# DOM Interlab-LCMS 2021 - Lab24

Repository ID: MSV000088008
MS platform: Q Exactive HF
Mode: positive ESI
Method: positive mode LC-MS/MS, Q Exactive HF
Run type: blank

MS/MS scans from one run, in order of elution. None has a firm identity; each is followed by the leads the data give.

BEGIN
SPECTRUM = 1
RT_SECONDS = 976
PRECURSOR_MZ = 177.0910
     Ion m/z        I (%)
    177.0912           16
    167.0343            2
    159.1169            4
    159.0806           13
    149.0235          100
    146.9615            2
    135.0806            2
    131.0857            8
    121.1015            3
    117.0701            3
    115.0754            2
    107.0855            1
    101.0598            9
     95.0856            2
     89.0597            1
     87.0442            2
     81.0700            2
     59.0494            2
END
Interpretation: Composition C11H13O2+; not identified further. Much of the strong signal is not assigned to this ion.

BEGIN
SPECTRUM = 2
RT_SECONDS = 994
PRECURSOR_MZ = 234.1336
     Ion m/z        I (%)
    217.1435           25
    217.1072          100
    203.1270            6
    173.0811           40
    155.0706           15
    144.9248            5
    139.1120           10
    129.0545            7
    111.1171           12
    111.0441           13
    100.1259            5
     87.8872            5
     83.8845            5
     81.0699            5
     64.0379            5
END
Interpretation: [M+NH4]+ of C10H16O5; probably Lactone G (AA-DEG), O=C1CCCCC(=O)OCCOCCO1 or a near isomer.
Ranked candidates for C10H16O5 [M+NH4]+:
- 0.43 Lactone G (AA-DEG), O=C1CCCCC(=O)OCCOCCO1
- 0.57 other
Fragment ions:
- 81.0699: C6H9+
- 111.0441: C6H7O2+
- 111.1171: C8H15+
- 129.0545: C6H9O3+
- 139.1120: C9H15O+ (loss of CH5NO4)
- 155.0706: C8H11O3+ (loss of C2H9NO2)
- 173.0811: C8H13O4+ (loss of C2H7NO)
- 217.1072: C10H17O5+ (loss of NH3)

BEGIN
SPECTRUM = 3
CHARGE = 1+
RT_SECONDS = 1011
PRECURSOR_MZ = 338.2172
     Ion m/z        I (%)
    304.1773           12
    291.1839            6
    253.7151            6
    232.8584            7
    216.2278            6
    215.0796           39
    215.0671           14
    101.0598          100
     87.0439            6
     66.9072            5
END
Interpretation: Fragments with one fitting formula: 101.0598 C5H9O2+, 87.0439 C4H7O2+.

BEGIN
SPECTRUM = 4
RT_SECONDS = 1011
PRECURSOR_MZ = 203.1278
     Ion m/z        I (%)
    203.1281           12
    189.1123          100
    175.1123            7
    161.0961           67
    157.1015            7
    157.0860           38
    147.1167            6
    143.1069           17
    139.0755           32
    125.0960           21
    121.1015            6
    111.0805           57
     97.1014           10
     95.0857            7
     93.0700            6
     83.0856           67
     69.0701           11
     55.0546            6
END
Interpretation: [M+H]+ of C10H18O4; a weak lead is Sebacic acid, O=C(O)CCCCCCCCC(=O)O or something close to it.
Ranked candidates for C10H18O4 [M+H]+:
- 0.18 Sebacic acid, O=C(O)CCCCCCCCC(=O)O
- 0.05 COC(=O)CCCCCCCC(=O)O
- 0.77 other
Fragment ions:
- 55.0546: C4H7+
- 69.0701: C5H9+
- 83.0856: C6H11+
- 93.0700: C7H9+
- 95.0857: C7H11+
- 97.1014: C7H13+
- 111.0805: C7H11O+ (loss of C3H8O3)
- 121.1015: C9H13+ (loss of CH6O4)
- 125.0960: C8H13O+ (loss of C2H6O3)
- 139.0755: C8H11O2+ (loss of C2H8O2)
- 143.1069: C8H15O2+ (loss of C2H4O2)
- 157.0860: C8H13O3+ (loss of C2H6O)
- 189.1123: C9H17O4+ (loss of CH2)
- 203.1281: C10H19O4+ (precursor)

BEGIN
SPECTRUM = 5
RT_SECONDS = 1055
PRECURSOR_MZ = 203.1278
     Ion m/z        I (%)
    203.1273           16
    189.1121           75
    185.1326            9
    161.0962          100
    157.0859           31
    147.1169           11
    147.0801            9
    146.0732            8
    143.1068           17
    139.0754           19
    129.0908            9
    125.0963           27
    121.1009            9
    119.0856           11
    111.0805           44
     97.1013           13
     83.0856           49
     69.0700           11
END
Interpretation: Composition C10H19O4+; not identified further.
Fragment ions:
- 69.0700: C5H9+
- 83.0856: C6H11+
- 97.1013: C7H13+
- 111.0805: C7H11O+ (loss of C3H8O3)
- 119.0856: C9H11+ (loss of CH8O4)
- 121.1009: C9H13+ (loss of CH6O4)
- 125.0963: C8H13O+ (loss of C2H6O3)
- 129.0908: C7H13O2+ (loss of C3H6O2)
- 139.0754: C8H11O2+ (loss of C2H8O2)
- 143.1068: C8H15O2+ (loss of C2H4O2)
- 157.0859: C8H13O3+ (loss of C2H6O)
- 189.1121: C9H17O4+ (loss of CH2)
- 203.1273: C10H19O4+ (precursor)

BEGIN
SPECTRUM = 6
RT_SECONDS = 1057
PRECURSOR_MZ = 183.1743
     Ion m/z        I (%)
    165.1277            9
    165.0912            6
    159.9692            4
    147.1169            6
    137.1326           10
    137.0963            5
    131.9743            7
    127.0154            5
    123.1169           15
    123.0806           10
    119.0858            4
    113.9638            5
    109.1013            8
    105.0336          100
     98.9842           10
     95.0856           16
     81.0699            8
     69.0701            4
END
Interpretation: Ion C12H23O+, likely [M+H]+ of C12H22O; structure open. Much of the strong signal is not assigned to this ion.

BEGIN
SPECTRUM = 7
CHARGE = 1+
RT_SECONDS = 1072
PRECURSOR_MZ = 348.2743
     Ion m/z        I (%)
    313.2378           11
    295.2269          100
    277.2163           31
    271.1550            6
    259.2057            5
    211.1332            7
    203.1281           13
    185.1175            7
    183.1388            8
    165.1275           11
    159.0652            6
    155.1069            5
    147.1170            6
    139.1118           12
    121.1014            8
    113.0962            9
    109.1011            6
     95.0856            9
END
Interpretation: Tentatively the lipid FA 18:1;O3 (C18H34O5, [M+NH4]+).
Fragment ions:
- 95.0856: C7H11+
- 109.1011: C8H13+
- 113.0962: C7H13O+
- 121.1014: C9H13+
- 139.1118: C9H15O+
- 147.1170: C11H15+
- 155.1069: C9H15O2+
- 159.0652: C7H11O4+
- 165.1275: C11H17O+
- 183.1388: C11H19O2+
- 185.1175: C10H17O3+
- 203.1281: C10H19O4+
- 259.2057: C18H27O+ (loss of H11NO4)
- 277.2163: C18H29O2+ (loss of H9NO3)
- 295.2269: C18H31O3+ (loss of 2 H2O + NH3)
- 313.2378: C18H33O4+ (loss of H2O + NH3)

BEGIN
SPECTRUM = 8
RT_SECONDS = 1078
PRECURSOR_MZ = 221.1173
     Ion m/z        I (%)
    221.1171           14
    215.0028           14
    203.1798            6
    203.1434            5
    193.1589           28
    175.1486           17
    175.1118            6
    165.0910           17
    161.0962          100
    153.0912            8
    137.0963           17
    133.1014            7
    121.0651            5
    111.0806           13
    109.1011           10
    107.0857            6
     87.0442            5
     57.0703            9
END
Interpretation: Ion C13H17O3+, likely [M+H]+ of C13H16O3; structure open.
Fragment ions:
- 57.0703: C4H9+
- 87.0442: C4H7O2+
- 107.0857: C8H11+
- 109.1011: C8H13+
- 111.0806: C7H11O+
- 121.0651: C8H9O+
- 133.1014: C10H13+ (loss of C3H4O3)
- 137.0963: C9H13O+ (loss of C4H4O2)
- 153.0912: C9H13O2+ (loss of C4H4O)
- 161.0962: C11H13O+ (loss of C2H4O2)
- 165.0910: C10H13O2+ (loss of C3H4O)
- 175.1118: C12H15O+ (loss of CH2O2)
- 221.1171: C13H17O3+ (precursor)

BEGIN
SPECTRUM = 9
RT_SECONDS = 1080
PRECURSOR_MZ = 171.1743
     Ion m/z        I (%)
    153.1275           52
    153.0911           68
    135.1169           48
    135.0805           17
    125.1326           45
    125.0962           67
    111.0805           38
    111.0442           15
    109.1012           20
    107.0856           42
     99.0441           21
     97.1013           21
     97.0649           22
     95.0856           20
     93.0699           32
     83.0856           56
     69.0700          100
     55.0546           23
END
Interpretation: Ion C11H23O+, likely [M+H]+ of C11H22O; structure open.

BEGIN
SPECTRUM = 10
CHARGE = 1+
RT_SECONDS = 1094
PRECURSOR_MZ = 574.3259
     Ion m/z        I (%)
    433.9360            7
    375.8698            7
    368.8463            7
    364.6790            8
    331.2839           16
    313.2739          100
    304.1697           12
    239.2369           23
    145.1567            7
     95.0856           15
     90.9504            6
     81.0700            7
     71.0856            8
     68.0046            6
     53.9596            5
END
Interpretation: Tentatively the lipid SQMG 16:0 (C25H48O11S, [M+NH4]+).
Fragment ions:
- 71.0856: C5H11+
- 81.0700: C6H9+
- 95.0856: C7H11+
- 239.2369: C16H31O+
- 304.1697: C21H22NO+
- 313.2739: C19H37O3+
- 331.2839: C19H39O4+

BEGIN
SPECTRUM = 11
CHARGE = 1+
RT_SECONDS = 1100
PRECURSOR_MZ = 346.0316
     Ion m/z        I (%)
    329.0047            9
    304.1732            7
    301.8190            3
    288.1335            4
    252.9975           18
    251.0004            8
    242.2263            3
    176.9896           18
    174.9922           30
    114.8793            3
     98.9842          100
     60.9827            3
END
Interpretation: Ion C9H22Cl3NO4P+, likely [M+NH4]+ of C9H18Cl3O4P; structure open. What was isolated is the M+2 isotope of that ion.

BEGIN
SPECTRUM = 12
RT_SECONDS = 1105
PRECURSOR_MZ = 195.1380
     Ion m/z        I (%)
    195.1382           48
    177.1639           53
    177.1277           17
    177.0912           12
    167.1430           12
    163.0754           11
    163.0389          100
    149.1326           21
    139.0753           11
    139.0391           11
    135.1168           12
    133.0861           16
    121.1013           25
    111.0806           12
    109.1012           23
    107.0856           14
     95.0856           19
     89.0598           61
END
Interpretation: Composition C12H19O2+; not identified further.
Fragment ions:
- 95.0856: C7H11+
- 107.0856: C8H11+ (loss of C4H8O2)
- 109.1012: C8H13+ (loss of C4H6O2)
- 111.0806: C7H11O+ (loss of C5H8O)
- 121.1013: C9H13+ (loss of C3H6O2)
- 135.1168: C10H15+ (loss of C2H4O2)
- 139.0753: C8H11O2+ (loss of C4H8)
- 149.1326: C11H17+ (loss of CH2O2)
- 167.1430: C11H19O+ (loss of CO)
- 177.1277: C12H17O+ (loss of H2O)
- 195.1382: C12H19O2+ (precursor)

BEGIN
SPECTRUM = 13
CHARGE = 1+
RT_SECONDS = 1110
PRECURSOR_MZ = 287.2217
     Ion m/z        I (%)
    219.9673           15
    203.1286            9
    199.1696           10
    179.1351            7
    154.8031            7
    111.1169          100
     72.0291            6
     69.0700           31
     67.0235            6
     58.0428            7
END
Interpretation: [M+H]+ of C16H30O4; probably 2,2,4-Trimethyl-1,3-pentadienol diisobutyrate, CC(C)C(=O)OCC(C)(C)C(OC(=O)C(C)C)C(C)C or a near isomer.
Ranked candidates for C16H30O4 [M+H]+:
- 0.44 2,2,4-Trimethyl-1,3-pentadienol diisobutyrate, CC(C)C(=O)OCC(C)(C)C(OC(=O)C(C)C)C(C)C
- 0.56 other
Fragment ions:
- 69.0700: C5H9+
- 111.1169: C8H15+
- 199.1696: C12H23O2+ (loss of C4H8O2)
- 203.1286: C10H19O4+ (loss of C6H12)

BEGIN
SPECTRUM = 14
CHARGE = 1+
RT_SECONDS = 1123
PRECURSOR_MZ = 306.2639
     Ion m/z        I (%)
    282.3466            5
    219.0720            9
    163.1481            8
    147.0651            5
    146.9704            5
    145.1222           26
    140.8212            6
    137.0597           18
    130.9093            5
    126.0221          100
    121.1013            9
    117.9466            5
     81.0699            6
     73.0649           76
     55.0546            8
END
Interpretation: Fragments with one fitting formula: 145.1222 C8H17O2+, 81.0699 C6H9+, 73.0649 C4H9O+, 55.0546 C4H7+.

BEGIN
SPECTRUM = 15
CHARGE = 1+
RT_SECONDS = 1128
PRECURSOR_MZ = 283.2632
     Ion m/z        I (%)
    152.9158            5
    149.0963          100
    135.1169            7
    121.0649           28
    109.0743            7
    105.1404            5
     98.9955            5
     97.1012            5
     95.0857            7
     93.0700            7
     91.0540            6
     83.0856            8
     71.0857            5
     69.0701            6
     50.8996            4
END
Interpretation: Composition C18H35O2+; not identified further.

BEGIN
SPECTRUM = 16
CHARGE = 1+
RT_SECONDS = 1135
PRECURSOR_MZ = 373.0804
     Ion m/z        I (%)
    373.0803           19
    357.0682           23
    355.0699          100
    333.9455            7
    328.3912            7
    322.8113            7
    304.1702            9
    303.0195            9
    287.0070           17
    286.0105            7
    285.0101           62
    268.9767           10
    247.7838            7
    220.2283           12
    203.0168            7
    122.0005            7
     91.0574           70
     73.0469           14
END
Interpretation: Reads as siloxane background ion.

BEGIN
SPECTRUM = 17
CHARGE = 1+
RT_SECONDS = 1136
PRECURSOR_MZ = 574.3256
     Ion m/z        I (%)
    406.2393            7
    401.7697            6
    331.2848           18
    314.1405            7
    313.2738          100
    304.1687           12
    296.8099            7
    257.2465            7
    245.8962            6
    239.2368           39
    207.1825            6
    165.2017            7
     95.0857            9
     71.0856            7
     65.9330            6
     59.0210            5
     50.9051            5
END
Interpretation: Tentatively the lipid SQMG 16:0 (C25H48O11S, [M+NH4]+).
Fragment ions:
- 71.0856: C5H11+
- 95.0857: C7H11+
- 239.2368: C16H31O+
- 313.2738: C19H37O3+
- 331.2848: C19H39O4+

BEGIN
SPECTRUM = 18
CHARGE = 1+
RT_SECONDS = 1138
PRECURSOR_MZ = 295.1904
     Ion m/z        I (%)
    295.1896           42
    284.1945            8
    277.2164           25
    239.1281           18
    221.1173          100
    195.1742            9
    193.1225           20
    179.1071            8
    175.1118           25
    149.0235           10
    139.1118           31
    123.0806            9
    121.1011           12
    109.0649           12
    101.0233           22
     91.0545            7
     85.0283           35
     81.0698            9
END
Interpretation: Ion C17H27O4+, likely [M+H]+ of C17H26O4; structure open.
Fragment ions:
- 81.0698: C6H9+
- 85.0283: C4H5O2+
- 91.0545: C7H7+
- 101.0233: C4H5O3+
- 109.0649: C7H9O+
- 121.1011: C9H13+
- 123.0806: C8H11O+
- 139.1118: C9H15O+
- 149.0235: C8H5O3+
- 175.1118: C12H15O+
- 179.1071: C11H15O2+
- 193.1225: C12H17O2+
- 195.1742: C13H23O+
- 221.1173: C13H17O3+ (loss of C4H10O)
- 239.1281: C13H19O4+ (loss of C4H8)
- 295.1896: C17H27O4+ (precursor)

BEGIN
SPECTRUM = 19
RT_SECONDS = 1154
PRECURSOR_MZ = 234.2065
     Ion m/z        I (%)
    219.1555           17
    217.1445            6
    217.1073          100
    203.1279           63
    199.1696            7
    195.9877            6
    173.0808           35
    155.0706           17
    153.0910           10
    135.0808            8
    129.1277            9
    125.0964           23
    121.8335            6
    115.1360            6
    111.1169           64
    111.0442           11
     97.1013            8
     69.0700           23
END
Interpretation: Ion C12H28NO3+, likely [M+NH4]+ of C12H24O3; structure open. Much of the strong signal is not assigned to this ion.

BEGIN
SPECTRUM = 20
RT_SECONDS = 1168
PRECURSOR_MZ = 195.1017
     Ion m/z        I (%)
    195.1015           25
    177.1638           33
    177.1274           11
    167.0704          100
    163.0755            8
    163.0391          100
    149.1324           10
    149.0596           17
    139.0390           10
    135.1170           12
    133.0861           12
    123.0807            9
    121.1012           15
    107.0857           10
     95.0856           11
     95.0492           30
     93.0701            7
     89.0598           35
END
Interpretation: Ion C11H15O3+, likely [M+H]+ of C11H14O3; structure open.
Ranked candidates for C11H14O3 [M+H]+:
- 0.16 Deoxyarbutin, Oc1ccc(OC2CCCCO2)cc1
- 0.12 Ethyl 4-ethoxybenzoate, CCOC(=O)c1ccc(OCC)cc1
- 0.72 other
Fragment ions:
- 93.0701: C7H9+
- 95.0492: C6H7O+
- 95.0856: C7H11+
- 107.0857: C8H11+ (loss of C3H4O3)
- 121.1012: C9H13+ (loss of C2H2O3)
- 123.0807: C8H11O+ (loss of C3H4O2)
- 139.0390: C7H7O3+ (loss of C4H8)
- 149.0596: C9H9O2+ (loss of C2H6O)
- 163.0755: C10H11O2+ (loss of CH4O)
- 167.0704: C9H11O3+ (loss of C2H4)
- 195.1015: C11H15O3+ (precursor)

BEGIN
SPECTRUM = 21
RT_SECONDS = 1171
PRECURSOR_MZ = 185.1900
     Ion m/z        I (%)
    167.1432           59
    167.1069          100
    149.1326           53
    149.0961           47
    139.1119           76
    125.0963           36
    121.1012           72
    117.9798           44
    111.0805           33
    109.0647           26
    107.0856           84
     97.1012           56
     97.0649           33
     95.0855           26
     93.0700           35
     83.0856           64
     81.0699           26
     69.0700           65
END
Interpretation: Ion C12H25O+, likely [M+H]+ of C12H24O; structure open. Much of the strong signal is not assigned to this ion.

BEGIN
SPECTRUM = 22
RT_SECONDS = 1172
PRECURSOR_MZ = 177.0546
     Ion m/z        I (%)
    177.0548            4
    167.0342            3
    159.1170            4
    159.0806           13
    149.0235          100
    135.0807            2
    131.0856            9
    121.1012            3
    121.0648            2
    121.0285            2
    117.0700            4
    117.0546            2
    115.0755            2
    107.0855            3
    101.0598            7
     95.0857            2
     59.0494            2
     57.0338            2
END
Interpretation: [M+H-H2O]+ of C10H10O4; a weak lead is Monoethyl phthalate, CCOC(=O)c1ccccc1C(=O)O or something close to it.
Ranked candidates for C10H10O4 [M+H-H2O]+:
- 0.27 Monoethyl phthalate, CCOC(=O)c1ccccc1C(=O)O
- 0.73 other
Fragment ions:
- 149.0235: C8H5O3+ (loss of C2H4)
- 177.0548: C10H9O3+ (precursor)

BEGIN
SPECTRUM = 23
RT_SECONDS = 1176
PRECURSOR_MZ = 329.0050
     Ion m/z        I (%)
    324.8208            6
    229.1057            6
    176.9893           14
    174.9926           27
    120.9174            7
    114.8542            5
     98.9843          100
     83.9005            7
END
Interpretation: Tentative composition C9H19Cl3O4P+. What was isolated is the M+2 isotope of that ion.

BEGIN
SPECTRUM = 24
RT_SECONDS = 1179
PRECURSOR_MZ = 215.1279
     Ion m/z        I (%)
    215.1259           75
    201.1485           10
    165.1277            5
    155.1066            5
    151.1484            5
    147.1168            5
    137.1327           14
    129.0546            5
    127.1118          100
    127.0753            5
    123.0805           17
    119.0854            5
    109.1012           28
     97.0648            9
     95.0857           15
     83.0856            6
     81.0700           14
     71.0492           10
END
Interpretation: Tentative formulas, best first: C11H19O4+ 0.86. Assuming C11H19O4+: fragment formulas: 155.1066 C9H15O2+, 137.1327 C10H17+, 129.0546 C6H9O3+, 127.1118 C8H15O+, 127.0753 C7H11O2+, 123.0805 C8H11O+, 119.0854 C9H11+, 109.1012 C8H13+, 97.0648 C6H9O+, 95.0857 C7H11+, 83.0856 C6H11+, 81.0700 C6H9+, 71.0492 C4H7O+. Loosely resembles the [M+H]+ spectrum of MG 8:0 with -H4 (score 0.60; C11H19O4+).

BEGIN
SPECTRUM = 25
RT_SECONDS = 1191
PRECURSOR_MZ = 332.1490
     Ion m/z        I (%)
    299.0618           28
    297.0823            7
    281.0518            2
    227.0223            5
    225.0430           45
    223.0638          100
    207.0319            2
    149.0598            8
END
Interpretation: Composition C18H22NO5+; not identified further. Much of the strong signal is not assigned to this ion.
